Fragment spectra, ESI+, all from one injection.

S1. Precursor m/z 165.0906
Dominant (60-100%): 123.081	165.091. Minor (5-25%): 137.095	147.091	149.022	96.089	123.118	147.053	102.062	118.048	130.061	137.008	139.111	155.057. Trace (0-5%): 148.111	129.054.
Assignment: The ion is C10H13O2+. A better scan would help confirm this. Elutes at 71 s.

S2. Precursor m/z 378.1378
Dominant (60-100%): 199.060 [C9H11O5+]. Major (25-60%): 155.070 [C8H11O3+]. Minor (5-25%): 200.063	85.028 [C4H5O2+]	181.047	188.073	140.040	167.032	123.042	156.073	181.063 [C13H9O+]	314.141	186.058	141.091 [C8H13O2+]	221.081 [C12H13O4+]	285.119	170.057	141.041	147.089	219.065 [C12H11O4+]	219.107	116.062	133.035	168.034	185.085	217.137	158.048	184.106.
Assignment: Likely formula C15H20O10 ([M+NH4]+, ion C15H24NO10+). A better scan would help confirm this. Elutes at 56 s.
Structure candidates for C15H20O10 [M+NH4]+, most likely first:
- Glucosyringic acid, COc1cc(C(=O)O)cc(OC)c1OC1OC(CO)C(O)C(O)C1O, p=8%
- COc1cc(C(=O)OC2OC(CO)C(O)C(O)C2O)cc(O)c1OC, p=5%
- Benzoic acid + 1O, 2MeO, O-Hex, COc1cc(C(=O)OC2OC(CO)C(O)C(O)C2O)cc(OC)c1O, p=4%
- COc1cc(C(=O)OCC2OC(O)C(O)C(O)C2O)cc(OC)c1O, p=3%
- something else, p=80%

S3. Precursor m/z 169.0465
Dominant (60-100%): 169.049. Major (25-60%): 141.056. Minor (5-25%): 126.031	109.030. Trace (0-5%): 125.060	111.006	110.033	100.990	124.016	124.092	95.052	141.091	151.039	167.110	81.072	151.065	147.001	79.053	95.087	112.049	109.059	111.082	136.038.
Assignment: No annotation. Elutes at 98 s.

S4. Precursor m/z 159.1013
Dominant (60-100%): 141.091 [C8H13O2+ loss of H2O]. Major (25-60%): 97.064 [C6H9O+ loss of C2H6O2]. Minor (5-25%): 123.080 [C8H11O+ loss of 2 H2O]	141.056	142.092	132.081	81.074. Trace (0-5%): 147.044	99.076	113.097	85.068	125.001	95.086	99.091	116.098	126.041	114.090	125.069.
Assignment: Likely formula C8H14O3 ([M+H]+, ion C8H15O3+). A better scan would help confirm this. Elutes at 55 s.

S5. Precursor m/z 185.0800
Dominant (60-100%): 185.081 [C9H13O4+ (precursor)]. Major (25-60%): 153.055 [C8H9O3+ loss of CH4O]. Minor (5-25%): 154.061	125.059 [C7H9O2+ loss of C2H4O2]	155.067. Trace (0-5%): 139.039 [C7H7O3+ loss of C2H6O]	123.080 [C8H11O+ loss of CH2O3]	99.050	141.056	118.046	169.051	183.056	170.057	103.025	125.094	176.032	110.033	177.805.
Assignment: Likely 3,4,5-Trimethoxyphenol, COc1cc(O)cc(OC)c1OC or a close isomer (C9H12O4, [M+H]+). Class: Phenols. Elutes at 124 s.
Structure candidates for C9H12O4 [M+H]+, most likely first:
- 3,4,5-Trimethoxyphenol, COc1cc(O)cc(OC)c1OC, p=33%
- 2,4,5-trimethoxyphenol, COc1cc(OC)c(OC)cc1O, p=15%
- 2,3,5-trimethoxyphenol, COc1cc(O)c(OC)c(OC)c1, p=4%
- 2,4,6-Trimethoxyphenol, COc1cc(OC)c(O)c(OC)c1, p=4%
- something else, p=44%

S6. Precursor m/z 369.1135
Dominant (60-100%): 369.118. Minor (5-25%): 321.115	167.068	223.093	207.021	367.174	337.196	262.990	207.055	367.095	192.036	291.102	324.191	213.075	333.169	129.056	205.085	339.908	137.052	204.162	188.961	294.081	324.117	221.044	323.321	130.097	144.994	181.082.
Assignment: Precursor loses C2H5NO2 to 294.081. Small ions: 130.097 C5H12N3O+. Elutes at 98 s.

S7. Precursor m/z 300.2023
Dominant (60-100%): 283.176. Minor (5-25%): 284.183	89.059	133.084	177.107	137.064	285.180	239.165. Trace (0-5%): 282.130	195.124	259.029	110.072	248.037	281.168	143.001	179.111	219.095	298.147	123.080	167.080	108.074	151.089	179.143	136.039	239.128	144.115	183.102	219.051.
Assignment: Best ion formula, uncertain: C12H30NO7+. A better scan would help confirm this. Elutes at 82 s.

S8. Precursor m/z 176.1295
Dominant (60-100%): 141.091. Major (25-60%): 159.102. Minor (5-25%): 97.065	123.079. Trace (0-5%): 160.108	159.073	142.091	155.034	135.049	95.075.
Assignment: Small ions: 159.102 C8H15O3+. Elutes at 61 s.

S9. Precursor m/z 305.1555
Dominant (60-100%): 305.157 [C12H26NaO7+ (precursor)]. Major (25-60%): 137.060 [C8H9O2+]. Minor (5-25%): 138.063. Trace (0-5%): 167.069	107.046	122.036	133.109	247.100.
Assignment: Tentatively Hexaethylene glycol, OCCOCCOCCOCCOCCOCCO or a related isomer (C12H26O7, [M+Na]+). This ion alone may not settle the call. Elutes at 93 s.

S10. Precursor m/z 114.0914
Dominant (60-100%): 114.091 [C6H12NO+ (precursor)]. Minor (5-25%): 97.064 [C6H9O+ loss of NH3]	79.054 [C6H7+ loss of H2O + NH3]. Trace (0-5%): 111.037	96.080	95.052.
Assignment: The ion is C6H12NO+. A better scan would help confirm this. Elutes at 58 s.

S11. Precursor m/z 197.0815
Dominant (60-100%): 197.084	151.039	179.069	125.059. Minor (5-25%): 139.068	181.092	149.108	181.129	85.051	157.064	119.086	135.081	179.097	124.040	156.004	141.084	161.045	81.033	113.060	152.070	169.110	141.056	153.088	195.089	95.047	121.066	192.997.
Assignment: Precursor loses C2H6O to 151.039. Small ions: 135.081 C9H11O+, 125.059 C7H9O2+, 124.040 C6H6NO2+, 119.086 C9H11+, 113.060 C6H9O2+. Elutes at 115 s.

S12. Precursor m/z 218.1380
Dominant (60-100%): 183.102 [C10H15O3+ loss of H2O + NH3]. Minor (5-25%): 201.112 [C10H17O4+ loss of NH3]	184.105	155.107 [C9H15O2+ loss of CH5NO2]	99.046	165.090 [C10H13O2+ loss of 2 H2O + NH3]. Trace (0-5%): 125.056	100.051	147.072	185.126.
Assignment: Likely formula C10H16O4 ([M+NH4]+, ion C10H20NO4+). A better scan would help confirm this. Elutes at 74 s.
Structure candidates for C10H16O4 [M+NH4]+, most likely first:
- 6,9-dioxo-decanoic acid, CC(=O)CCC(=O)CCCCC(=O)O, p=6%
- 2-[1-(carboxymethyl)cyclohexyl]acetic acid, O=C(O)CC1(CC(=O)O)CCCCC1, p=4%
- CC12CCC3(C)C(C)(OOC3(C)O1)O2, p=3%
- something else, p=87%

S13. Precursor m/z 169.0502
Dominant (60-100%): 169.049 [C8H9O4+ (precursor)]. Major (25-60%): 141.055 [C7H9O3+ loss of CO]. Minor (5-25%): 126.031 [C6H6O3+•]	109.029 [C6H5O2+ loss of C2H4O2]	123.079. Trace (0-5%): 142.060	151.071	93.022	83.086	111.044 [C6H7O2+ loss of C2H2O2]	133.036	129.040	158.070	83.049 [C5H7O+ loss of C3H2O3]	81.032	132.082	151.028	125.021	125.057	125.986	151.107	109.065	123.120	141.000	135.034	153.091	84.953	111.008.
Assignment: Likely formula C8H8O4 ([M+H]+, ion C8H9O4+). Elutes at 93 s.
Structure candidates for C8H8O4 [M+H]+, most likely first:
- 2,6-Dimethoxyquinone, COC1=CC(=O)C=C(OC)C1=O, p=9%
- (2-hydroxy-4-methoxyphenyl) formate, COc1ccc(OC=O)c(O)c1, p=5%
- 3,5-dihydroxy-4-methoxybenzaldehyde, COc1c(O)cc(C=O)cc1O, p=4%
- something else, p=82%

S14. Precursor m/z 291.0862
Dominant (60-100%): 139.038 [C7H7O3+]. Major (25-60%): 123.044 [C7H7O2+]	165.055 [C9H9O3+]. Minor (5-25%): 291.085 [C15H15O6+ (precursor)]	207.064	181.052	255.122	163.044	155.072	147.036	239.078	236.130	140.042	169.050 [C8H9O4+]	289.177	141.102	269.092	273.065	132.093	136.931	145.032	146.097	115.052	123.015	147.078	257.132. Trace (0-5%): 127.041	177.022.
Assignment: Tentatively epicatechin, Oc1cc(O)c2c(c1)OC(c1ccc(O)c(O)c1)C(O)C2 or a related isomer (C15H14O6, [M+H]+). Elutes at 94 s.
Structure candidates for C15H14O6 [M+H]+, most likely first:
- epicatechin, Oc1cc(O)c2c(c1)OC(c1ccc(O)c(O)c1)C(O)C2, p=31%
- something else, p=69%

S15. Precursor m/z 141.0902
Dominant (60-100%): 97.064 [C6H9O+ loss of C2H4O]. Major (25-60%): 141.091 [C8H13O2+ (precursor)]. Minor (5-25%): 118.044	125.096	127.053	85.063	113.098	95.044. Trace (0-5%): 130.051	79.018	91.030	113.061	95.089	112.075	120.021	89.024	114.095	123.068.
Assignment: The ion is C8H13O2+. A better scan would help confirm this. Elutes at 55 s.

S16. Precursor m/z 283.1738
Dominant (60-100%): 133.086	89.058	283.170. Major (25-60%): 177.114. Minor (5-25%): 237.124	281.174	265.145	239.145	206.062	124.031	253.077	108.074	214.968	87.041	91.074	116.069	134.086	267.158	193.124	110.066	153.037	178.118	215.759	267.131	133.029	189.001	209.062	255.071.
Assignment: Small ions: 133.086 C6H13O3+. Commonly read as 133.086 (polyethylene glycol unit), though other structures fit. Elutes at 109 s.

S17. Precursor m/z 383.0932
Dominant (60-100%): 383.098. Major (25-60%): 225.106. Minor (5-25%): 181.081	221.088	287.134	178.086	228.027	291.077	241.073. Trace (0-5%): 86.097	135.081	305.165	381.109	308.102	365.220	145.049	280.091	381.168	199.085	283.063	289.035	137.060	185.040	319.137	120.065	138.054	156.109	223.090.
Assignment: Small ions: 145.049 C6H9O4+, 120.065 C4H10NO3+, 86.097 C5H12N+. Elutes at 58 s.

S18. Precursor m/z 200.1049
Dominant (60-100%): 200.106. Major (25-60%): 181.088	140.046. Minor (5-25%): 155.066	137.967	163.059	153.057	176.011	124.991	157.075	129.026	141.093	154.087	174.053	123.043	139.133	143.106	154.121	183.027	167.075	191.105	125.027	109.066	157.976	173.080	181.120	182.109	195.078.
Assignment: Small ions: 157.075 C10H9N2+. Elutes at 62 s.

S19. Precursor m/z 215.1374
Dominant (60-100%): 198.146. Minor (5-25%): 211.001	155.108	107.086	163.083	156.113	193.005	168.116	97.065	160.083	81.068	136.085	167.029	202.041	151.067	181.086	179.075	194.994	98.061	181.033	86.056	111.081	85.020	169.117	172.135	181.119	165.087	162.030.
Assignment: Small ions: 156.113 C7H14N3O+, 111.081 C7H11O+, 97.065 C6H9O+. Elutes at 147 s.
